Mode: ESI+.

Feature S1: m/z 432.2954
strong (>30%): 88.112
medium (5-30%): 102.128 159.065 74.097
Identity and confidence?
Best ion formula, uncertain: C22H42NO7+. Estimated probability 0.72. The spectrum may be mixed. Eluted at 1208 s. CE 30.
Annotated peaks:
  74.097 C4H12N+
  88.112 C5H14N+
  102.128 C6H16N+
  159.065 C7H11O4+
Candidates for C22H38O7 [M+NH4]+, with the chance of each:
  Ascorbyl palmitate, CCCCCCCCCCCCCCCC(=O)OCC(O)C1OC(=O)C(O)=C1O, p=0.14
  other, p=0.86

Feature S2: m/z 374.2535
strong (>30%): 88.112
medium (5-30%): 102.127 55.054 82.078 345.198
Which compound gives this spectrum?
Tentative formulas, best first: C19H36NO6+ (86% of fragment height). Under C19H36NO6+: peaks explained: 102.127 C6H16N+, 88.112 C5H14N+, 55.054 C4H7+. Eluted at 1208 s. CE 30.

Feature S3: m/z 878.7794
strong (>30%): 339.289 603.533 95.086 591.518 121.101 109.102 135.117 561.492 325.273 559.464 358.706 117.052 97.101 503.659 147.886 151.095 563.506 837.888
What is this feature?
Best ion formula, uncertain: C54H104NO7+. The spectrum may be mixed. Eluted at 1208 s. CE 30.
Annotated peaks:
  95.086 C7H11+
  97.101 C7H13+
  109.102 C8H13+
  121.101 C9H13+
  135.117 C10H15+
  151.095 C6H15O4+
  325.273 C20H37O3+
  339.289 C21H39O3+
  591.518 C34H71O7+
  603.533 C39H71O4+

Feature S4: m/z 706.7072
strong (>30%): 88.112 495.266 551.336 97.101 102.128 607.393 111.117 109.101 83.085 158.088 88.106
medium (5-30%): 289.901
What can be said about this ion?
Best ion formula, uncertain: C46H92NO3+. This scan alone may not settle the call. Estimated probability 0.79. Eluted at 1209 s. CE 30.
Annotated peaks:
  83.085 C6H11+
  97.101 C7H13+
  109.101 C8H13+
  111.117 C8H15+

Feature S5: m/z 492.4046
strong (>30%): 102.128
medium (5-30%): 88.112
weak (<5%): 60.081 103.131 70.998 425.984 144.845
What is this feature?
Best ion formula, uncertain: C30H54NO4+. Estimated probability 0.65. Eluted at 1209 s. CE 30.
Annotated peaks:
  88.112 C5H14N+
  102.128 C6H16N+

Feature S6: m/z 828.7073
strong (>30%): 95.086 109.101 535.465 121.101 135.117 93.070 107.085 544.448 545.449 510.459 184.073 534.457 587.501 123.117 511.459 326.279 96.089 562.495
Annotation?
By mass alone: 135.117 C10H15+, 123.117 C9H15+, 109.101 C8H13+, 107.085 C8H11+, 95.086 C7H11+, 93.070 C7H9+. Eluted at 1209 s. CE 30.

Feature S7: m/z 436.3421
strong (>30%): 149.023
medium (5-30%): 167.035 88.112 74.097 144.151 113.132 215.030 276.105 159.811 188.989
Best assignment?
Likely formula C26H42O4 ([M+NH4]+, ion C26H46NO4+). Likely class: Benzene and substituted derivatives. Estimated probability 0.71. Eluted at 1209 s. CE 30.
Annotated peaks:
  113.132 C8H17+
  149.023 C8H5O3+

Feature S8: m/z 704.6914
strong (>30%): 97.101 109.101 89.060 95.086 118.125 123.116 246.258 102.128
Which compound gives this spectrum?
Probably Cer 46:2;O2, C46H89NO3, as [M+H]+. This scan alone may not settle the call. Estimated probability 0.71. Eluted at 1209 s. CE 30.
Annotated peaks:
  95.086 C7H11+
  97.101 C7H13+
  102.128 C6H16N+
  109.101 C8H13+
  123.116 C9H15+

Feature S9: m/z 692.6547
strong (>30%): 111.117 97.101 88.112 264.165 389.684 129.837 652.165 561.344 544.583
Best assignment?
The ion is C44H86NO4+. This scan alone may not settle the call. Much of the strong signal is not assigned to this ion. Eluted at 1209 s. CE 30.

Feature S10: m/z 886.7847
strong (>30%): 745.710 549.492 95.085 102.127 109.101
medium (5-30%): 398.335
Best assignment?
Best ion formula, uncertain: C56H104NO6+. Eluted at 1209 s. CE 30.

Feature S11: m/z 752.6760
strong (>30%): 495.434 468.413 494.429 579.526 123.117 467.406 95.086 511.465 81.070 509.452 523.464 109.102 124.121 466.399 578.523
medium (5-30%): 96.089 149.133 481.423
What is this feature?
The ion is C46H90NO6+. Eluted at 1209 s. CE 30.

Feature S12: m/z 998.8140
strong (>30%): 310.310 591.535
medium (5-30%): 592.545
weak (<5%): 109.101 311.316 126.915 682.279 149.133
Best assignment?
Likely formula C58H112NO9P ([M+H]+, ion C58H113NO9P+). Likely class: Glycerophospholipids. Estimated probability 0.95. Eluted at 1209 s. CE 30.
Annotated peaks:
  109.101 C8H13+
  310.310 C20H40NO+
  591.535 C38H71O4+
Candidates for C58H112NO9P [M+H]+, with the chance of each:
  CCCCCCCCC=CCCCCCCCC(=O)OC(COC(=O)CCCCCCCCCCCCCCCC)COP(=O)(O)OCCNC(=O)CCCCCCCCCCCCCCCCC, p=0.11
  CCCCCCCCC=CCCCCCCCC(=O)OCC(COP(=O)(O)OCCNC(=O)CCCCCCCCCCCCCCCCC)OC(=O)CCCCCCCCCCCCCCCC, p=0.08
  other, p=0.81

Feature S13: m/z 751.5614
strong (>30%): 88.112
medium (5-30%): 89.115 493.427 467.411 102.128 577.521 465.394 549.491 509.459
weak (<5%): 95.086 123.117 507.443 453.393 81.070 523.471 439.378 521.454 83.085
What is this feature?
By mass alone: 102.128 C6H16N+, 88.112 C5H14N+. The spectrum may be mixed. Eluted at 1210 s. CE 30.

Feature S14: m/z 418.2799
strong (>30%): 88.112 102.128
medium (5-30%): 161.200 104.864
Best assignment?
Best ion formula, uncertain: C21H40NO7+. This scan alone may not settle the call. Estimated probability 0.76. Eluted at 1210 s. CE 30.
Annotated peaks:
  88.112 C5H14N+
  102.128 C6H16N+

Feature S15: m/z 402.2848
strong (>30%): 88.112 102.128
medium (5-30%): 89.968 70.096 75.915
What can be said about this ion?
Best ion formula, uncertain: C21H40NO6+. Estimated probability 0.63. Eluted at 1210 s. CE 30.
Annotated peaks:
  88.112 C5H14N+
  102.128 C6H16N+

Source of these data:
Organism or sample type: Caenorhabditis elegans
Instrument: Thermo Orbitrap ID-X Tribrid
Run details: time: day 1 adult; genotype: osm-8(dr170) ptr-23(dr180) double mutant; method: positive mode lipidomics, C18; material: whole worms (day 1 adults); medium: NGM plates with OP50, 51 mM NaCl; sample source: C.Elegans tissue
Study: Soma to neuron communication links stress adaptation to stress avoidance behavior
